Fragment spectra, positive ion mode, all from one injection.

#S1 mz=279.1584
149.023 999 C8H5O3+
220.970 228
196.927 57
158.903 54
Result: Ion C16H23O4+, likely [M+H]+ of C16H22O4; structure open. Likely class: Benzene and substituted derivatives. (p = 0.95). RT = 2.0 min.
Structure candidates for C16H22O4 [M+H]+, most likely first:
  Dibutyl phthalate, CCCCOC(=O)c1ccccc1C(=O)OCCCC: 0.30
  Diisobutyl phthalate, CC(C)COC(=O)c1ccccc1C(=O)OCC(C)C: 0.11
  MEHP, CCCCC(CC)COC(=O)c1ccccc1C(=O)O: 0.08
  Octyl hydrogen phthalate, CCCCCCCCOC(=O)c1ccccc1C(=O)O: 0.05
  other: 0.46

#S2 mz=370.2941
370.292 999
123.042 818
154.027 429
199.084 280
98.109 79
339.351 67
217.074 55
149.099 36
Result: Best ion formula, uncertain: C21H40NO4+. This scan alone may not settle the call. RT = 2.1 min

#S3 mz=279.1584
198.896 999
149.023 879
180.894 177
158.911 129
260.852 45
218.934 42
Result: Best ion formula, uncertain: C16H23O4+. This scan alone may not settle the call. RT = 2.2 min

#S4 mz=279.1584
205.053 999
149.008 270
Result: Best ion formula, uncertain: C16H23O4+. This scan alone may not settle the call. Much of the strong signal is not assigned to this ion. RT = 2.2 min

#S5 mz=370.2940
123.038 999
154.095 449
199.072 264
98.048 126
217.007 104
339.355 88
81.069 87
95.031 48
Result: Best ion formula, uncertain: C21H40NO4+. This scan alone may not settle the call. Much of the strong signal is not assigned to this ion. RT = 2.3 min

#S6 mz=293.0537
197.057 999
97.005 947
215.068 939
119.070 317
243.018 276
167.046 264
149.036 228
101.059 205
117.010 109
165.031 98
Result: Likely inorganic or metal-containing ion. This scan alone may not settle the call. (p = 0.77). RT = 2.4 min

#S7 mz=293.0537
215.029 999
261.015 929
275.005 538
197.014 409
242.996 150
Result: Likely inorganic or metal-containing ion. This scan alone may not settle the call. (p = 0.78). RT = 2.4 min

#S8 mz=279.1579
149.023 999 C8H5O3+
183.041 80
201.052 66
236.149 60
215.068 43
Result: Ion C16H23O4+, likely [M+H]+ of C16H22O4; structure open. (p = 0.81). RT = 2.5 min.
Structure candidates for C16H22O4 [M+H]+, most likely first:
  Diisobutyl phthalate, CC(C)COC(=O)c1ccccc1C(=O)OCC(C)C: 0.09
  Octyl hydrogen phthalate, CCCCCCCCOC(=O)c1ccccc1C(=O)O: 0.07
  Dibutyl phthalate, CCCCOC(=O)c1ccccc1C(=O)OCCCC: 0.06
  other: 0.78

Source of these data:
Mass spectrometer: LTQ Velos ETD
Sample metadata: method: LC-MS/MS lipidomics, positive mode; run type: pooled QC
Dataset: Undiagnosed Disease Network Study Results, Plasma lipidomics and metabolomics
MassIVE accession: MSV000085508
